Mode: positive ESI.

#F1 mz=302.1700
> 86.0605 104 = C4H8NO+
> 86.0969 999 = C5H12N+
> 110.0715 556 = C5H8N3+
> 115.0517 57
> 116.0707 398 = C5H10NO2+
> 127.0502 209 = C5H7N2O2+
> 129.1024 86 = C6H13N2O+
> 131.0492 166 = C9H7O+
> 132.0655 667 = C5H10NO3+
> 132.1019 205 = C6H14NO2+
> 143.1178 326 = C7H15N2O+
> 145.0625 71
> 156.0767 183 = C6H10N3O2+
> 157.1333 139 = C8H17N2O+
> 159.1126 188 = C7H15N2O2+
> 171.1123 65 = C8H15N2O2+
> 173.0554 78 = C6H9N2O4+
> 175.1192 59
> 182.0560 271
> 183.1127 61 = C9H15N2O2+
> 185.1646 100 = C10H21N2O+
> 187.1075 62 = C8H15N2O3+
> 187.1438 133 = C9H19N2O2+
> 189.1231 154 = C8H17N2O3+
> 201.1231 84 = C9H17N2O3+
> 215.1391 77 = C10H19N2O3+ (C3H5NO2 lost)
> 240.1377 73
> 286.1228 143
Assignment: Ion formula probably C13H24N3O5+. Retention 0.6 min.
Possible structures for C13H23N3O5 [M+H]+ (probability): 0.32 CC(C)CC(NC(=O)CN)C(=O)N1CC(O)CC1C(=O)O | 0.68 something else

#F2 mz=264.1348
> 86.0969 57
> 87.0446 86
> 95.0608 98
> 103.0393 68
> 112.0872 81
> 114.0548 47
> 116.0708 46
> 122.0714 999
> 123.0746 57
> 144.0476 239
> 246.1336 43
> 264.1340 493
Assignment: Formula candidates: C13H18N3O3+ 0.08. Small ions: 103.0393 C4H7O3+, 95.0608 C5H7N2+, 87.0446 C4H7O2+, 86.0969 C5H12N+. Retention 0.6 min.

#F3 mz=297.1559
> 87.0445 120 = C4H7O2+
> 88.1125 113 = C5H14N+
> 91.0547 77 = C7H7+
> 95.0607 58 = C5H7N2+
> 110.0715 999 = C5H8N3+
> 111.0749 62
> 112.0871 162 = C5H10N3+
> 120.0809 186 = C8H10N+
> 130.0649 50 = C9H8N+
> 131.0578 76
> 132.0807 127 = C9H10N+
> 142.0862 134 = C7H12NO2+
> 156.0767 794 = C6H10N3O2+
> 157.0802 62
> 166.0864 48 = C9H12NO2+
> 174.0084 70
> 198.0906 52
> 216.1018 83
> 224.0663 171 = C9H10N3O4+ (C4H11N lost)
> 234.1122 461
> 235.1159 60
> 251.1506 91 = C12H19N4O2+ (CH2O2 lost)
> 252.1228 113
> 262.1071 514
> 263.1107 64
> 280.1176 543
> 281.1209 59
> 297.1548 351 = precursor
Assignment: Likely formula C13H20N4O4 ([M+H]+, ion C13H21N4O4+). This scan alone may not settle the call. Retention 0.6 min.

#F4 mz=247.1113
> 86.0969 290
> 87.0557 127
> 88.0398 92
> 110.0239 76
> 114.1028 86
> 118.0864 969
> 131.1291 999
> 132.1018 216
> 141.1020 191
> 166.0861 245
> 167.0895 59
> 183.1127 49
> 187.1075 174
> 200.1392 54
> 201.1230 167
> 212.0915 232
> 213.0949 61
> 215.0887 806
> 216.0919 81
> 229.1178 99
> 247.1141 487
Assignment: Small ions: 118.0864 C5H12NO2+, 88.0398 C3H6NO2+, 87.0557 C3H7N2O+, 86.0969 C5H12N+. Retention 0.7 min.

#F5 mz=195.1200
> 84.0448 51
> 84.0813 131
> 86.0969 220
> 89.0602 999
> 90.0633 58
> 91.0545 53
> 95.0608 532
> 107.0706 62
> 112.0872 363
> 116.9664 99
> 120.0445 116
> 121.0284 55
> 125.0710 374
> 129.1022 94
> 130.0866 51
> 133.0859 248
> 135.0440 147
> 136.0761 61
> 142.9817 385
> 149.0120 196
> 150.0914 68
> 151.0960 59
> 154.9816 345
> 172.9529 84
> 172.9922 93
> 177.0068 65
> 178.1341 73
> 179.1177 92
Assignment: Ion formula probably C11H16NO2+. What was isolated is the M+1 isotope of that ion. Retention 0.7 min.

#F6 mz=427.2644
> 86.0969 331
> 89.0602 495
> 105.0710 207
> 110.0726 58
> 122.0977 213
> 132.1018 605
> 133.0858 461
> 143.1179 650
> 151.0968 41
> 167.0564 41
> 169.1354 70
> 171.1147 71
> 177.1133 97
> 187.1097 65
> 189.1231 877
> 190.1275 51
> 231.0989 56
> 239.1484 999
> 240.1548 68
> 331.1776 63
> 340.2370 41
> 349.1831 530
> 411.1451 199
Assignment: Small ions: 105.0710 C8H9+, 89.0602 C4H9O2+, 86.0969 C5H12N+. Retention 0.8 min.

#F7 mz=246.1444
> 86.0969 236 = C5H12N+
> 88.0398 82 = C3H6NO2+
> 114.1028 80 = C5H12N3+
> 118.0864 947 = C5H12NO2+
> 131.1292 999
> 132.1019 174 = C6H14NO2+
> 141.1020 45 = C7H13N2O+
> 166.0861 49 = C9H12NO2+ (CH8N2O2 lost)
> 201.1022 42
> 201.1229 163 = C9H17N2O3+ (CH3NO lost)
> 215.0890 53
Assignment: Ion formula probably C10H20N3O4+. Retention 0.8 min.

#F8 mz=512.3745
> 105.0702 999 = C8H9+
> 106.0734 100
> 122.0965 734 = C8H12N+
> 123.0997 83
Assignment: Likely CC(CCC(=O)O)C1CCC2C3C(O)CC4CC(NCCc5ccccc5)CCC4(C)C3CC(O)C12C or a close isomer (C32H49NO4, [M+H]+). Class: Steroids and steroid derivatives. Retention 0.8 min.
Possible structures for C32H49NO4 [M+H]+ (probability): 0.18 CC(CCC(=O)O)C1CCC2C3C(O)CC4CC(NCCc5ccccc5)CCC4(C)C3CC(O)C12C | 0.08 CC(CCC(=O)O)C1CCC2C3C(O)CC4CC(NCCc5ccc(O)cc5)CCC4(C)C3CCC12C | 0.06 CC(CCC(=O)NCCc1ccccc1)C1CCC2C3C(O)CC4CC(O)CCC4(C)C3CC(O)C12C | 0.03 CC(CCC(=O)NCCc1ccccc1)C1CCC2C3C(O)C(O)C4CC(O)CCC4(C)C3CCC12C (in silico) | 0.65 something else

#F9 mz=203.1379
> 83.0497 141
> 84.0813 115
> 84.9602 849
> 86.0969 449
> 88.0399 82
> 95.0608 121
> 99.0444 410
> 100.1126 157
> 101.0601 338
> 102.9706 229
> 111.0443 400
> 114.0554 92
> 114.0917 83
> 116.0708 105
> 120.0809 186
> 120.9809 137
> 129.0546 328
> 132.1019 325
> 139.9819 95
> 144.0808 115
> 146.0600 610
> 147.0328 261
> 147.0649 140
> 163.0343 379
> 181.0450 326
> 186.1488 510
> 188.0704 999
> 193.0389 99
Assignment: The ion is C9H19N2O3+. This scan alone may not settle the call. Some main peaks are unassigned, so the spectrum may be mixed. Retention 0.8 min.

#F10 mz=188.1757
> 84.0812 91 = C5H10N+
> 86.0969 882 = C5H12N+
> 87.1002 38
> 95.0608 47 = C5H7N2+ (C4H15NO lost)
> 100.0760 268 = C5H10NO+ (C4H12N2 lost)
> 112.1123 95 = C7H14N+ (C2H8N2O lost)
> 114.0915 336 = C6H12NO+ (C3H10N2 lost)
> 117.1024 56 = C5H13N2O+ (C4H9N lost)
> 118.0652 88
> 128.1070 57 = C7H14NO+ (C2H8N2 lost)
> 130.0862 50
> 131.1178 77 = C6H15N2O+ (C3H7N lost)
> 132.1019 647
> 143.1178 454 = C7H15N2O+ (C2H7N lost)
> 144.0808 64
> 145.1334 55 = C7H17N2O+ (C2H5N lost)
> 146.0599 379
> 147.0632 38
> 162.1024 116
> 164.9841 92
> 165.9814 37
> 166.9810 37
> 170.0631 198
> 171.1490 636 = C9H19N2O+ (NH3 lost)
> 172.1526 83
> 188.1755 999 = precursor
Assignment: Likely formula C9H21N3O ([M+H]+, ion C9H22N3O+). Retention 0.8 min.
Possible structures for C9H21N3O [M+H]+ (probability): 0.08 N1-Acetylspermidine, CC(=O)NCCCNCCCCN | 0.03 N8-Acetylspermidine, CC(=O)NCCCCNCCCN | 0.89 something else

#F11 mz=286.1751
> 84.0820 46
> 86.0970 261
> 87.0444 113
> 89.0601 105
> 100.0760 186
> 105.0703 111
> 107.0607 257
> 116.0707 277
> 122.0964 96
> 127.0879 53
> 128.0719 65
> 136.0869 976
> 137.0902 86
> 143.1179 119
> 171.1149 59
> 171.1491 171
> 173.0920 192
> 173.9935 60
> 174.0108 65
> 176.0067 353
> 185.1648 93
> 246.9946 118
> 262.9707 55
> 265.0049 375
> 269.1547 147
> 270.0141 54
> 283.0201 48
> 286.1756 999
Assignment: Small ions: 173.0920 C7H13N2O3+, 136.0869 C7H10N3+, 122.0964 C8H12N+, 116.0707 C5H10NO2+, 107.0607 C6H7N2+, 105.0703 C8H9+, 100.0760 C5H10NO+, 89.0601 C4H9O2+, 87.0444 C4H7O2+, 86.0970 C5H12N+. Retention 0.8 min.

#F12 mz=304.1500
> 86.0969 751 = C5H12N+
> 87.1009 89
> 88.0405 59
> 101.0724 70
> 105.0701 172 = C8H9+
> 118.0869 42 = C5H12NO2+
> 122.0966 228 = C8H12N+
> 127.0503 393 = C5H7N2O2+
> 130.0668 84
> 132.0670 63
> 132.0811 52 = C9H10N+
> 132.1019 530 = C6H14NO2+
> 143.1178 114 = C7H15N2O+
> 145.0624 203
> 159.0918 278 = C10H11N2+
> 159.1146 166
> 173.0560 209 = C6H9N2O4+
> 184.0204 93
> 187.1090 48 = C8H15N2O3+
> 189.1259 90
> 217.1074 72 = C10H17O5+ (C2H5N3O lost)
> 233.0928 158 = C12H13N2O3+ (H9NO3 lost)
> 240.1383 104
> 259.1190 87
> 273.0941 999
> 274.1010 83
> 289.1230 122
Assignment: Ion formula probably C12H22N3O6+. Retention 0.8 min.
Possible structures for C12H21N3O6 [M+H]+ (probability): 0.17 Asp-Gly-Leu, CC(C)CC(NC(=O)CNC(=O)C(N)CC(=O)O)C(=O)O | 0.08 Gly-Asp-Ile, CCC(C)C(NC(=O)C(CC(=O)O)NC(=O)CN)C(=O)O | 0.06 Asp-Gly-Ile, CCC(C)C(NC(=O)CNC(=O)C(N)CC(=O)O)C(=O)O | 0.06 Gly-Asp-Leu, CC(C)CC(NC(=O)C(CC(=O)O)NC(=O)CN)C(=O)O | 0.03 Leu-Gly-Asp, CC(C)CC(N)C(=O)NCC(=O)NC(CC(=O)O)C(=O)O | 0.60 something else

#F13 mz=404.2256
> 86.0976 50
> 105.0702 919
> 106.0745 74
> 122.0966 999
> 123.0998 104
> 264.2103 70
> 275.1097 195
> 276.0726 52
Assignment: Formula candidates: C17H35NNaO8+ 0.09. Small ions: 122.0966 C8H12N+, 105.0702 C8H9+. Retention 0.8 min.

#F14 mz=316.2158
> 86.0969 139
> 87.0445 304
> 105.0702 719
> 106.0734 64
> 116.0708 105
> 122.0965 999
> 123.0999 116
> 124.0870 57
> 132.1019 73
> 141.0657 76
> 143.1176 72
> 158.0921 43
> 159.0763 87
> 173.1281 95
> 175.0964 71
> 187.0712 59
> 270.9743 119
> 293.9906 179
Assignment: Small ions: 122.0965 C8H12N+, 116.0708 C5H10NO2+, 105.0702 C8H9+, 87.0445 C4H7O2+, 86.0969 C5H12N+. Retention 0.9 min.

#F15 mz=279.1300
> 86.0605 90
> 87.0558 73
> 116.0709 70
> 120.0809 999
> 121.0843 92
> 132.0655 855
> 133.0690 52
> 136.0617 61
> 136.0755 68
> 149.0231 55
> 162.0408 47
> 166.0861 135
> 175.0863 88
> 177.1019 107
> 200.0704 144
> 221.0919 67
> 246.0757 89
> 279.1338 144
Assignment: Small ions: 132.0655 C5H10NO3+, 120.0809 C8H10N+, 116.0709 C5H10NO2+, 87.0558 C3H7N2O+, 86.0605 C4H8NO+. Retention 0.9 min.

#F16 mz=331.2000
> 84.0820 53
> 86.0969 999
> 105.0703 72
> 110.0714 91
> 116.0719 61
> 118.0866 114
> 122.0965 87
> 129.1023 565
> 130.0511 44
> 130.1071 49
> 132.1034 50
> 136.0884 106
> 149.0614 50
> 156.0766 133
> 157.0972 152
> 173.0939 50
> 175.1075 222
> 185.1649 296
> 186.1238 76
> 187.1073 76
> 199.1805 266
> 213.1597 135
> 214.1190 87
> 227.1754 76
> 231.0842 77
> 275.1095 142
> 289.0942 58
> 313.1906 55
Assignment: Formula candidates: C19H27N2O3+ 0.64. If right, neutral C19H26N2O3, [M+H]+. Assuming C19H27N2O3+: main product ions: 313.1906 C19H25N2O2+, 227.1754 C12H23N2O2+, 213.1597 C11H21N2O2+, 199.1805 C11H23N2O+, 187.1073 C8H15N2O3+, 185.1649 C10H21N2O+, 175.1075 C7H15N2O3+, 157.0972 C7H13N2O2+, 129.1023 C6H13N2O+, 122.0965 C8H12N+, 118.0866 C5H12NO2+, 105.0703 C8H9+, 86.0969 C5H12N+. Retention 0.9 min.

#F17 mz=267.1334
> 75.0646 58
> 84.0457 68
> 86.0970 106 = C5H12N+
> 87.0452 59
> 89.0602 106 = C4H9O2+
> 95.0617 64
> 95.0868 71
> 103.0393 137 = C4H7O3+
> 105.0702 315 = C8H9+
> 110.0726 65
> 112.0872 188
> 120.0809 578 = C8H10N+
> 122.0715 103
> 133.0874 61
> 134.0967 158 = C9H12N+
> 136.0616 97 = C4H10NO4+
> 136.0762 91 = C8H10NO+
> 149.0119 100
> 156.0765 132
> 161.0461 62
> 166.0862 999 = C9H12NO2+
> 167.0903 103
> 177.0071 169
> 221.1284 196 = C12H17N2O2+ (CH2O2 lost)
> 244.8891 72
> 249.1228 94 = C13H17N2O3+ (H2O lost)
> 262.9674 90
> 267.1332 301 = precursor
Assignment: [M+H]+ of C13H18N2O4; a weak lead is H-Thr-Phe-OH, CC(O)C(N)C(=O)NC(Cc1ccccc1)C(=O)O or something close to it. Retention 0.9 min.
Possible structures for C13H18N2O4 [M+H]+ (probability): 0.36 H-Thr-Phe-OH, CC(O)C(N)C(=O)NC(Cc1ccccc1)C(=O)O | 0.64 something else

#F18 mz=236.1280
> 84.0813 54 = C5H10N+
> 86.0968 63 = C5H12N+
> 87.0445 407 = C4H7O2+
> 89.0602 100
> 103.0394 196 = C4H7O3+
> 105.0702 501 = C8H9+
> 120.0809 726 = C8H10N+
> 121.0865 67
> 122.0967 93 = C8H12N+
> 131.0701 59 = C6H11O3+
> 132.0809 261 = C9H10N+
> 133.0854 58
> 166.0862 999 = C9H12NO2+ (C4H6O lost)
> 167.0901 53
> 178.0885 86
> 183.9119 56
> 191.1175 61
> 192.1015 129 = C11H14NO2+ (C2H4O lost)
> 201.9221 76
> 213.9226 237
> 231.9371 46
> 236.1316 439
Assignment: [M+H]+ of C13H17NO3; a weak lead is Phe-C4:0, CCCC(=O)NC(Cc1ccccc1)C(=O)O or something close to it. Class: Carboxylic acids and derivatives. Retention 0.9 min.
Possible structures for C13H17NO3 [M+H]+ (probability): 0.23 Phe-C4:0, CCCC(=O)NC(Cc1ccccc1)C(=O)O | 0.06 2-(2-methylpropanoylamino)-3-phenylpropanoic acid, CC(C)C(=O)NC(Cc1ccccc1)C(=O)O | 0.71 something else

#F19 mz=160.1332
> 76.0399 175 = C2H6NO2+ (C6H12 lost)
> 83.0860 226 = C6H11+ (C2H7NO2 lost)
> 84.9602 45
> 85.0653 103 = C5H9O+ (C3H9NO lost)
> 90.9481 73
> 97.1015 368 = C7H13+ (CH5NO2 lost)
> 107.0857 42 = C8H11+ (2 H2O + NH3 lost)
> 113.9638 403
> 114.0915 451 = C6H12NO+ (C2H6O lost)
> 114.9713 104
> 115.9703 69
> 118.0864 325 = C5H12NO2+ (C3H6 lost)
> 124.1121 219 = C8H14N+ (2 H2O lost)
> 125.0961 209 = C8H13O+ (H2O + NH3 lost)
> 131.9742 188
> 137.9867 282
> 138.9858 192
> 139.0514 102
> 142.1225 999 = C8H16NO+ (H2O lost)
> 143.1068 150 = C8H15O2+ (NH3 lost)
> 143.1257 124
> 160.1330 229 = precursor
Assignment: The ion is C8H18NO2+. This scan alone may not settle the call. Retention 1.0 min.

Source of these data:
Organism or sample type: Homo sapiens
Mass spectrometer: Q Exactive
Preparation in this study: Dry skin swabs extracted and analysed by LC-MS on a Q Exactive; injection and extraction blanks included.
Clinical group: post rupture
Time: 10 days since placement
Material: skin swab, left hip (dry swab)
Data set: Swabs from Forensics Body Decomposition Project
